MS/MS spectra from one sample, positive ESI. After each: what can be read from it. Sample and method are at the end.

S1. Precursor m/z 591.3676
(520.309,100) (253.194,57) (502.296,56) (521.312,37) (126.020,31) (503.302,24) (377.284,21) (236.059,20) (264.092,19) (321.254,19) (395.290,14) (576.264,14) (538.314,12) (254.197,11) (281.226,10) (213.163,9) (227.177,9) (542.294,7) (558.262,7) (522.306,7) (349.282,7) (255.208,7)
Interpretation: Main product ions: 520.309 C29H46NO5S+, 502.296 C29H44NO4S+, 253.194 C19H25+, 126.020 C2H8NO3S+. [M+NH4]+ of C29H51NO8S; best candidate, uncertain: CC(CCC(O)C(C)C(=O)NCCS(=O)(=O)O)C1CCC2C3C(O)CC4CC(O)CCC4(C)C3CC(O)C12C. Observed at 272 s.
Possible structures for C29H51NO8S [M+NH4]+ (probability): CC(CCC(O)C(C)C(=O)NCCS(=O)(=O)O)C1CCC2C3C(O)CC4CC(O)CCC4(C)C3CC(O)C12C 0.58; other 0.42

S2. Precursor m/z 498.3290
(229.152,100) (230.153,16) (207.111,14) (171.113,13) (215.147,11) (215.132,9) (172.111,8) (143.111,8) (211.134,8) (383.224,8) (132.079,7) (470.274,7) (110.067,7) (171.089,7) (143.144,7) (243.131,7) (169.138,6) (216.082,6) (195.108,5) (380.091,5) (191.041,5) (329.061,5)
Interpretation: Likely formula C24H43N5O6 ([M+H]+, ion C24H44N5O6+). A better scan would help confirm this. Observed at 207 s.

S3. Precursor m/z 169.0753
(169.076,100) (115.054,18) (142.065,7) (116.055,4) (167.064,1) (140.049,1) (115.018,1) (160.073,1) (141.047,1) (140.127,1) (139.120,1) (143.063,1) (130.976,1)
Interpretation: Neutral losses: HCN to 142.065. [M+H]+ of C11H8N2; best candidate, uncertain: Norharman, c1ccc2c(c1)[nH]c1cnccc12. A better scan would help confirm this. Observed at 153 s.
Possible structures for C11H8N2 [M+H]+ (probability): Norharman, c1ccc2c(c1)[nH]c1cnccc12 0.58; Carboline, c1ccc2c(c1)[nH]c1ncccc12 0.04; other 0.38

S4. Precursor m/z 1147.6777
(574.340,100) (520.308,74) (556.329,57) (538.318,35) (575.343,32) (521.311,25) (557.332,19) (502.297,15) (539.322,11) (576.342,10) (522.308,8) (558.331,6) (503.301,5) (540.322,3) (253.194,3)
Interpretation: The ion is C58H103N2O16S2+. Much of the strong signal is not assigned to this ion. Observed at 268 s.

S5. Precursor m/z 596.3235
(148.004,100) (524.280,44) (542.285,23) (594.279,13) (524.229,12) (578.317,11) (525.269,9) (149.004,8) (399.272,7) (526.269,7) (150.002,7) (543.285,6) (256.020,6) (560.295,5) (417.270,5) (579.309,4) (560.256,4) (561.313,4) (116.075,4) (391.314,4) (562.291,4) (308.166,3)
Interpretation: Tentatively CC(CCC(O)C(C)C(=O)NCCS(=O)(=O)O)C1CCC2C3C(O)CC4CC(O)CCC4(C)C3CC(O)C12C or a related isomer (C29H51NO8S, [M+Na]+). Observed at 251 s.

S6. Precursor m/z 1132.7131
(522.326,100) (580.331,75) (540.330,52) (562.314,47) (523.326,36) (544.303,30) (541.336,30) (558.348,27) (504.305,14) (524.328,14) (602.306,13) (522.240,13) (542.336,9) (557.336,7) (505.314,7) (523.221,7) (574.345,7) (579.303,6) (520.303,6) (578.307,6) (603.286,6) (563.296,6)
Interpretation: The ion is C58H106N3O14S2+. This ion alone may not settle the call. Much of the strong signal is not assigned to this ion. Observed at 300 s.

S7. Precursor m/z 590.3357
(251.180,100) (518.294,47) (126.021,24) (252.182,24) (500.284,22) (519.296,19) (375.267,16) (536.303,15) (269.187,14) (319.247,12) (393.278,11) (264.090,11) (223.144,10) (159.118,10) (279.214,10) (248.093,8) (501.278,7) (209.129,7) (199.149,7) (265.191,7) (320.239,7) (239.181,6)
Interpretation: Neutral losses: 3 H2O to 536.303. Tentative composition C29H52NO9S+. This ion alone may not settle the call. Observed at 227 s.

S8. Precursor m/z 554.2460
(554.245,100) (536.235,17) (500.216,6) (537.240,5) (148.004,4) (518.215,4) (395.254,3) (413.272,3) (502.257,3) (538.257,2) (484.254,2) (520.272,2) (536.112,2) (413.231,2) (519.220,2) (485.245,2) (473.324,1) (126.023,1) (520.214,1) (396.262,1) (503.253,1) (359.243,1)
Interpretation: Neutral losses: H2O to 536.235, 3 H2O to 500.216. Tentative composition C29H36N3O8+. A better scan would help confirm this. Observed at 260 s.

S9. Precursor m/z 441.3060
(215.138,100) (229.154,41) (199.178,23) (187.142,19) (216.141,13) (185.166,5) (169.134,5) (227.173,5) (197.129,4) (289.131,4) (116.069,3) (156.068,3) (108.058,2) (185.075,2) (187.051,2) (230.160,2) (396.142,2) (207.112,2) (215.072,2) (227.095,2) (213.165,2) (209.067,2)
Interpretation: Likely formula C22H40N4O5 ([M+H]+, ion C22H41N4O5+). A better scan would help confirm this. Observed at 191 s.

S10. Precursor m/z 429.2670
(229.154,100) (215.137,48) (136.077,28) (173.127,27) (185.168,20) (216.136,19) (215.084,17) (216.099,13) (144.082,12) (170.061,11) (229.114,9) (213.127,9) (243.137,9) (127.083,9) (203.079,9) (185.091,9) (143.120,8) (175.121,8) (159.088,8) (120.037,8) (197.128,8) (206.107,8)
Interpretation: Likely formula C20H36N4O6 ([M+H]+, ion C20H37N4O6+). A better scan would help confirm this. Observed at 167 s.

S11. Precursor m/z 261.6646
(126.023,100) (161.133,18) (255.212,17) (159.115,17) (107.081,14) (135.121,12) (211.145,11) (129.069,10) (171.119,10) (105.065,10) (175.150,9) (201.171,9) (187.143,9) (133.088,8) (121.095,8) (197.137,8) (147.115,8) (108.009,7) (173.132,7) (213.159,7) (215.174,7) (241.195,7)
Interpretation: No confident formula. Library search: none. Observed at 299 s.

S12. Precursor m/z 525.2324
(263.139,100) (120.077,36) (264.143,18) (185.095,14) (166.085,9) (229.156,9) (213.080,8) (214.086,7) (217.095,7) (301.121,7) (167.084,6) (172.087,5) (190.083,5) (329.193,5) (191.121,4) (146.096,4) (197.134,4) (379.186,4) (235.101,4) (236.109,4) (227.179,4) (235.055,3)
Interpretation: Likely formula C27H32N4O7 ([M+H]+, ion C27H33N4O7+). Observed at 205 s.
Possible structures for C27H32N4O7 [M+H]+ (probability): NC(CC(=O)O)C(=O)NC(Cc1ccccc1)C(=O)N1CCCC1C(=O)NC(Cc1ccccc1)C(=O)O (in silico) 0.06; NC(Cc1ccccc1)C(=O)NC(CC(=O)O)C(=O)N1CCCC1C(=O)NC(Cc1ccccc1)C(=O)O (in silico) 0.05; other 0.89

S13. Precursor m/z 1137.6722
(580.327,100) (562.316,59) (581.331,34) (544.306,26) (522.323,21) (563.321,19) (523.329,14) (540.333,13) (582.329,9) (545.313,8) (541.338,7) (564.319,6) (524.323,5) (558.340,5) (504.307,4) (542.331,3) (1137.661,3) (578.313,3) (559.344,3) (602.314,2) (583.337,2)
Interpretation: Tentative composition C58H102N2NaO14S2+. Much of the strong signal is not assigned to this ion. Observed at 297 s.

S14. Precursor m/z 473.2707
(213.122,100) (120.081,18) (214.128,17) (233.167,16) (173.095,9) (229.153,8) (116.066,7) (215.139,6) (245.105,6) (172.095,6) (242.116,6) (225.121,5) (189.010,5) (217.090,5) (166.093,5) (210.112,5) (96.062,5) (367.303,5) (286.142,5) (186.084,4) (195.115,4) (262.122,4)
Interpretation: Likely formula C25H36N4O5 ([M+H]+, ion C25H37N4O5+). A better scan would help confirm this. Observed at 185 s.
Possible structures for C25H36N4O5 [M+H]+ (probability): Ile-Phe-Pro-Pro, CCC(C)C(N)C(=O)NC(Cc1ccccc1)C(=O)N1CCCC1C(=O)N1CCCC1C(=O)O 0.08; CCC(C)C(NC(=O)C(N)Cc1ccccc1)C(=O)N1CCCC1C(=O)N1CCCC1C(=O)O (in silico) 0.08; CC(C)CC(NC(=O)C(N)Cc1ccccc1)C(=O)N1CCCC1C(=O)N1CCCC1C(=O)O (in silico) 0.07; other 0.77

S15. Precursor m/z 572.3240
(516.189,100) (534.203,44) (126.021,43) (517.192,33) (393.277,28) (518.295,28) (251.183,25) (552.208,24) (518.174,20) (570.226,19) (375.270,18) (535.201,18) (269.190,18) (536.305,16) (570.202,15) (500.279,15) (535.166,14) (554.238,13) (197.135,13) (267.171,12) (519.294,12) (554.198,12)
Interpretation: Neutral losses: 2 H2O to 536.305, 3 H2O to 518.295. Tentative composition C29H50NO8S+. Much of the strong signal is not assigned to this ion. Observed at 257 s.

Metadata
Source given for the study: animalia
MS platform: maXis
Preparation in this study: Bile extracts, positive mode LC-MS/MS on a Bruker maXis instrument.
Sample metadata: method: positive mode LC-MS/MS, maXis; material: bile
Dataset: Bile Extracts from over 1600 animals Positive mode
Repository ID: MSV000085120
